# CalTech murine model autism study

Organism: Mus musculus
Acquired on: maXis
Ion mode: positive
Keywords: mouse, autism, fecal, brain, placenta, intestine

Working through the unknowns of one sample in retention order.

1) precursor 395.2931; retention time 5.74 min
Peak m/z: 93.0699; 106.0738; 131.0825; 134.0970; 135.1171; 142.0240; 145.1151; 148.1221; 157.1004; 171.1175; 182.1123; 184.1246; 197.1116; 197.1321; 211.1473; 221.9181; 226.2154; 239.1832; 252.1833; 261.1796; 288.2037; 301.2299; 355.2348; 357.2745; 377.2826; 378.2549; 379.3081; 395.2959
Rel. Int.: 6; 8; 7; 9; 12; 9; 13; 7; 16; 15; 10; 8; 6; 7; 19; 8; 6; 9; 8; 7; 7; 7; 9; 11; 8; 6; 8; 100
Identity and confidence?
Best ion formula, uncertain: C27H39O2+. This scan alone may not settle the call.

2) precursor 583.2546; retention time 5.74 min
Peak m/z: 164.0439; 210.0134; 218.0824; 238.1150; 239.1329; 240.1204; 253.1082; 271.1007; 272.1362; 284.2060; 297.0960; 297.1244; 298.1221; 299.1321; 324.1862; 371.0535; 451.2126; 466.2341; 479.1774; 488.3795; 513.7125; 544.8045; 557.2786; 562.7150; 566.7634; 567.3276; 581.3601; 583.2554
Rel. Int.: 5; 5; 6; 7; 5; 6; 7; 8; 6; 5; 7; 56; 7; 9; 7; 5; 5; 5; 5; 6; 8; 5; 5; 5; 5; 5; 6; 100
ann: -; C7H4N3O5+; -; -; -; C10H16N4O3+•; C14H13N4O+; -; C12H20N2O5+•; -; C12H15N3O6+•; C20H15N3+•; C21H16NO+; -; C25H24+•; -; C28H27N4O2+; -; -; -; -; -; -; -; -; -; -; precursor
Which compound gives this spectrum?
Ion C33H35N4O6+, likely [M+H]+ of C33H34N4O6; structure open.

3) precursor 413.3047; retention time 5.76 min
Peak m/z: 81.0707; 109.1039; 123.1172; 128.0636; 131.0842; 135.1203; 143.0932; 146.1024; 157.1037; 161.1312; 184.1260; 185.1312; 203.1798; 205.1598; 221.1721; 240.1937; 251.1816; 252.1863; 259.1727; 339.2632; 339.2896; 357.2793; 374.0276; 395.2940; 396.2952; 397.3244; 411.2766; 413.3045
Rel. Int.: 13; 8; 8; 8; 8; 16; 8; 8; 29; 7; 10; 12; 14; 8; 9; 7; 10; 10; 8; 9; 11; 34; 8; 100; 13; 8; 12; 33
ann: C6H9+; -; C9H15+; -; -; -; -; -; -; -; -; C14H17+; C15H23+; -; -; -; -; -; -; -; -; C24H37O2+; -; C27H39O2+; -; -; -; precursor
Best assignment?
Ion C27H41O3+, likely [M+H]+ of C27H40O3; structure open.
Structure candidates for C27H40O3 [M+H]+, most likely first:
  Calcipotriol, C=C1C(=CC=C2CCCC3(C)C2CCC3C(C)C=CC(O)C2CC2)CC(O)CC1O: 0.33
  CCC(C)C=CC(C)C1CCC2C34C=CC5(CC(O)CCC5(C)C3=CCC12C)OO4: 0.03
  not listed: 0.64

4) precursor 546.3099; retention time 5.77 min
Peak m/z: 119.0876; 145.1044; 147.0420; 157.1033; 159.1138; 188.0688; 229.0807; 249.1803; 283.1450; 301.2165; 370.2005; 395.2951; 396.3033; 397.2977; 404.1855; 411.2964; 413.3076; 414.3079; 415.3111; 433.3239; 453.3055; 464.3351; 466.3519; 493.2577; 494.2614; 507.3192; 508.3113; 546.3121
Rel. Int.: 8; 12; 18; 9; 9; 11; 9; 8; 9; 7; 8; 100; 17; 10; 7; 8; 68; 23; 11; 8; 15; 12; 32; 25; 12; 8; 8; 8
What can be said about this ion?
Best ion formula, uncertain: C27H48NO8S+.

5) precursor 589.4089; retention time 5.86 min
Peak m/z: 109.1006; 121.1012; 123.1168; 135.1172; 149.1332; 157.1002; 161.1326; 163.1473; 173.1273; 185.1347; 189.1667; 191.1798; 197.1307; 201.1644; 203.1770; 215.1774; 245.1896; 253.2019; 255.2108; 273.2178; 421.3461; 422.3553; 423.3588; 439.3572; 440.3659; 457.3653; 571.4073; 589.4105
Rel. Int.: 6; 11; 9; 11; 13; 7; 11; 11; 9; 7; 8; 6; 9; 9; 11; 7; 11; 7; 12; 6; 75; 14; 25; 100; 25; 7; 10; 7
ann: C8H13+; C9H13+; C9H15+; C10H15+; C11H17+; C12H13+; C12H17+; C12H19+; -; -; -; C14H23+; -; C15H21+; -; -; C17H25O+; -; C19H27+; -; C30H45O+; C30H46O+•; -; C30H47O2+; C30H48O2+•; C30H49O3+; -; precursor
Identity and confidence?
Ion C35H57O7+, likely [M+H]+ of C35H56O7; structure open.

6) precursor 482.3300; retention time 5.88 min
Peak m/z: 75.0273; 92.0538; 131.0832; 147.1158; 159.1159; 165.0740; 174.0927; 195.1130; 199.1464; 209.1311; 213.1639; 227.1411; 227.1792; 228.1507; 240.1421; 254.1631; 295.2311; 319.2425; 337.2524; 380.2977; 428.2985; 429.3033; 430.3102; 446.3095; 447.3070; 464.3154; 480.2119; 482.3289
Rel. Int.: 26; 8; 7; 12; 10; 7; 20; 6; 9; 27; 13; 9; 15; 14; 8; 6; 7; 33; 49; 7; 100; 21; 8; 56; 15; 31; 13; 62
ann: -; -; -; C11H15+; C12H15+; -; -; -; -; C16H17+; C16H21+; -; C17H23+; C16H20O+•; C13H22NOS+; -; -; C24H31+; C24H33O+; C23H42NOS+; C27H42NOS+; -; -; C27H44NO2S+; -; -; -; precursor
Identity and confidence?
Tentatively CSCCNC(=O)CCC(C)C1CCC2C3C(O)CC4CC(O)CCC4(C)C3CC(O)C12C or a related isomer (C27H47NO4S, [M+H]+). Class: Steroids and steroid derivatives.
Structure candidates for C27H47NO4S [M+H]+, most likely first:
  CSCCNC(=O)CCC(C)C1CCC2C3C(O)CC4CC(O)CCC4(C)C3CC(O)C12C: 0.41
  CSCCNC(=O)CCC(C)C1CCC2C3C(O)C(O)C4CC(O)CCC4(C)C3CCC12C: 0.12
  not listed: 0.47

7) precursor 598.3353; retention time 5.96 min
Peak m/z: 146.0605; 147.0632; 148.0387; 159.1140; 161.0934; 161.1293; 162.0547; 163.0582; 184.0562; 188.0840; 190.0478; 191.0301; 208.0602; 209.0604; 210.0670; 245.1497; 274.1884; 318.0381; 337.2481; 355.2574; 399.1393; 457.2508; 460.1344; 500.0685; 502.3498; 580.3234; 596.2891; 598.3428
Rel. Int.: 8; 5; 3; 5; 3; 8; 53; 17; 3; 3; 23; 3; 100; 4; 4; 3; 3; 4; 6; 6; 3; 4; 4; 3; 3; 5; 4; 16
ann: C9H8NO+; -; -; -; -; -; C9H8NO2+; -; -; -; -; -; C10H10NO4+; -; -; -; -; -; -; -; -; -; -; -; -; -; -; precursor
Which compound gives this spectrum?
Best ion formula, uncertain: C34H48NO8+. This scan alone may not settle the call.

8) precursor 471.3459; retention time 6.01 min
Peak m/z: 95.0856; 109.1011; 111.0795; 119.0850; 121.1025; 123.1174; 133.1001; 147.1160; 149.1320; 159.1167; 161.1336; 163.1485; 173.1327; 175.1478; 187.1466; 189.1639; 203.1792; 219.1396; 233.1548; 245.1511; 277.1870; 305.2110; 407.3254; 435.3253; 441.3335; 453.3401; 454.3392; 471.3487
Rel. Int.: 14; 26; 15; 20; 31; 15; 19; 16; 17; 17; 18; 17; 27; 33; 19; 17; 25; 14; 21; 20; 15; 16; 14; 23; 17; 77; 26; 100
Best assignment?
Ion C30H47O4+, likely [M+H]+ of C30H46O4; structure open.

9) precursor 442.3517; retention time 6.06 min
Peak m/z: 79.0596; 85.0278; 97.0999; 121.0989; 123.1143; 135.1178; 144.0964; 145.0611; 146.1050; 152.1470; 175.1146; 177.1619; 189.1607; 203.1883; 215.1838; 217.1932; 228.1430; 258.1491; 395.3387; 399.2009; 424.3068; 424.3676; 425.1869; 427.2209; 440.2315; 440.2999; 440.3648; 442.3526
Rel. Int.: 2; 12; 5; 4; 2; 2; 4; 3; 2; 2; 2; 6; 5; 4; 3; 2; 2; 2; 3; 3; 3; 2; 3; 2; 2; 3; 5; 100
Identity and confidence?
The ion is C25H48NO5+. This scan alone may not settle the call.

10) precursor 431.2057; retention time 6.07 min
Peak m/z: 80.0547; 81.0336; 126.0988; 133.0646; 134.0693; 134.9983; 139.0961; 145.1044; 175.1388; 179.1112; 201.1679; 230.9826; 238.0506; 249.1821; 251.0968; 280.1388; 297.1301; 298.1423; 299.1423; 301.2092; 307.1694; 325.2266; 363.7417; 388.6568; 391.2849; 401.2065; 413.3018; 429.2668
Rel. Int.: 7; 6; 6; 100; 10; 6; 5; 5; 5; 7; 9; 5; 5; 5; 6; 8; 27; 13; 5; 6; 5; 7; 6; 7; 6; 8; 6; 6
ann: -; C5H5O+; -; C9H9O+; -; -; -; -; -; -; -; -; -; -; -; -; -; -; C22H19O+; -; C21H23O2+; -; -; -; -; -; -; -
Best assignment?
Best ion formula, uncertain: C24H31O7+.

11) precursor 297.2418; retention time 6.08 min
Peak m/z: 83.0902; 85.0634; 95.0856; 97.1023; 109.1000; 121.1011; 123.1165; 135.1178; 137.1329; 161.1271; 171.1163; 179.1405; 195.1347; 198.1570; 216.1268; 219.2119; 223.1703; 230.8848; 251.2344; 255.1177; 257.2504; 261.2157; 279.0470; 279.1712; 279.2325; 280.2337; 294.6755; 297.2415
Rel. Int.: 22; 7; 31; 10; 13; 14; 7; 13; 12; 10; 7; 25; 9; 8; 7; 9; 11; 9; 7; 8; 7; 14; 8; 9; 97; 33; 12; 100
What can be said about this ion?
The ion is C18H33O3+.

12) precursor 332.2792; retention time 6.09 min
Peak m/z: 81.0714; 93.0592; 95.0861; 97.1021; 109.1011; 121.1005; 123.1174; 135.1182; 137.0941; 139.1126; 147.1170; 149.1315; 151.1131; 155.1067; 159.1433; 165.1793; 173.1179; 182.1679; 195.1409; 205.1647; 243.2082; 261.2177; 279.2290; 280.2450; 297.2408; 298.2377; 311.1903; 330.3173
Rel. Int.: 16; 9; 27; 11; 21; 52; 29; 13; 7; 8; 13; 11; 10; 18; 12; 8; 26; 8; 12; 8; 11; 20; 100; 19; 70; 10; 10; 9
ann: -; -; C7H11+; -; C8H13+; C9H13+; C9H15+; -; -; -; C11H15+; C11H17+; -; C9H15O2+; -; -; C9H17O3+; -; -; -; -; -; -; -; C18H33O3+; C17H32NO3+; -; -
What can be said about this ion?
Ion C18H38NO4+, likely [M+NH4]+ of C18H34O4; structure open.

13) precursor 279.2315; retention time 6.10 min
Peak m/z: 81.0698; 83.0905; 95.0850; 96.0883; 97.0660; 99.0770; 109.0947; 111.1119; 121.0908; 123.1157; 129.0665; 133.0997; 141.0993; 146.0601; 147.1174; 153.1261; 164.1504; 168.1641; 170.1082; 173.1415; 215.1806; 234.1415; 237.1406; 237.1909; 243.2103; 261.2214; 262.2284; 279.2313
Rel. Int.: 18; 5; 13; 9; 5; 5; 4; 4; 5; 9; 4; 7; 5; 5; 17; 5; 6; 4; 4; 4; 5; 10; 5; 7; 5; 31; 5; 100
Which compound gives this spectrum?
The ion is C18H31O2+.

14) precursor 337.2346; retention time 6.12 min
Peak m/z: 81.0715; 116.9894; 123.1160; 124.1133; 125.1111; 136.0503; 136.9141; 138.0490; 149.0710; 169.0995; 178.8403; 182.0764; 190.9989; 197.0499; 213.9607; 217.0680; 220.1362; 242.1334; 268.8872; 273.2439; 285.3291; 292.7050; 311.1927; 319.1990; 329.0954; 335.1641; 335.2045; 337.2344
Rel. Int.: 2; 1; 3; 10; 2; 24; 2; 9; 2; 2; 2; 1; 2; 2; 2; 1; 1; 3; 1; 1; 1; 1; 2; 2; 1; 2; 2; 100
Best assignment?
The ion is C18H34NaO4+. Another ion of the same compound would help confirm this.

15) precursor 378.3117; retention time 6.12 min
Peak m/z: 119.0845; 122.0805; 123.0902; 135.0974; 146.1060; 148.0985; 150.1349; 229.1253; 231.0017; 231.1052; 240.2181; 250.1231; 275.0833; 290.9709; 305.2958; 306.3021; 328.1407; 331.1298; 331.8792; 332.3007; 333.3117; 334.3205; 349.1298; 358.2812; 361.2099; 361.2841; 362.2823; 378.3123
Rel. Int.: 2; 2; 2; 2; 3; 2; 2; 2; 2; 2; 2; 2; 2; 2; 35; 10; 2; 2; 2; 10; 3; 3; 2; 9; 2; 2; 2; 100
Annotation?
Ranked ion formulas (unconfirmed): C22H40N3O2+ (score 0.63, explains 32%). The first would be C22H39N3O2 as [M+H]+. Assuming C22H40N3O2+: fragments: 361.2841 C22H37N2O2+, 334.3205 C21H40N3+, 305.2958 C20H37N2+, 119.0845 C9H11+.

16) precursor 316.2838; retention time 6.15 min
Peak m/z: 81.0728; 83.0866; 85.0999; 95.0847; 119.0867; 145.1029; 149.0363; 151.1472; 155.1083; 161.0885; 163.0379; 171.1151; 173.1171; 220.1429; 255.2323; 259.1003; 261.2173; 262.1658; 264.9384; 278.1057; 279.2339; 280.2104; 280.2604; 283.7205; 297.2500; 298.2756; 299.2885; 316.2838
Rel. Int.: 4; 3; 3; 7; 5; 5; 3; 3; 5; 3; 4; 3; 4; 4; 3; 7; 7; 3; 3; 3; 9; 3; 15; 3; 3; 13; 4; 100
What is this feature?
Best ion formula, uncertain: C18H38NO3+.

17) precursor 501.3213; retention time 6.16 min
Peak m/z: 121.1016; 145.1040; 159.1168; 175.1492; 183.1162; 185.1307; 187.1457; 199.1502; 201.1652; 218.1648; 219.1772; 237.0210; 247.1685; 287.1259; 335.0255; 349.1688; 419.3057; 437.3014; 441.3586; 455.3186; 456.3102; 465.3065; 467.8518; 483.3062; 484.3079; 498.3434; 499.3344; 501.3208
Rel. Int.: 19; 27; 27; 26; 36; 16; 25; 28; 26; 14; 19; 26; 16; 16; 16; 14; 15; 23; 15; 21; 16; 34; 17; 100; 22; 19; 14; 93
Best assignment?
Small ions: 159.1168 C12H15+, 121.1016 C9H13+.

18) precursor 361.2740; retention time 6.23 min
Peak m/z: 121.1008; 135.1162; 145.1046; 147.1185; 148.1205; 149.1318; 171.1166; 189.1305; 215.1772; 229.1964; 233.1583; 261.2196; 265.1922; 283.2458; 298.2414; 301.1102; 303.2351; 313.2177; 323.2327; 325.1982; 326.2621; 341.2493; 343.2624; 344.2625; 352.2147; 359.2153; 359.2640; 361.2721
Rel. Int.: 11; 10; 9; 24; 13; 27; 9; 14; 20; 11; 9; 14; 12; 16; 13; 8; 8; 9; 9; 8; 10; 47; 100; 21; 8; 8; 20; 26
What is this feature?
The ion is C23H37O3+.

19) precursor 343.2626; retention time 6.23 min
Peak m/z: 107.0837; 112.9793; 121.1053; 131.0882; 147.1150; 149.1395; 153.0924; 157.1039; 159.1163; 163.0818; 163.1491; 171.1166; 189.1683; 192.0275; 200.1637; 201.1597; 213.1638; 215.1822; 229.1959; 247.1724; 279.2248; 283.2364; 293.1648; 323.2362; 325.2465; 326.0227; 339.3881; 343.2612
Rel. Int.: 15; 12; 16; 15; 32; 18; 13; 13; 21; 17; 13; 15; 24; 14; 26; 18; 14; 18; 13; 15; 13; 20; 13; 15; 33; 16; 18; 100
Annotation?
The ion is C23H35O2+. This scan alone may not settle the call. Much of the strong signal is not assigned to this ion.
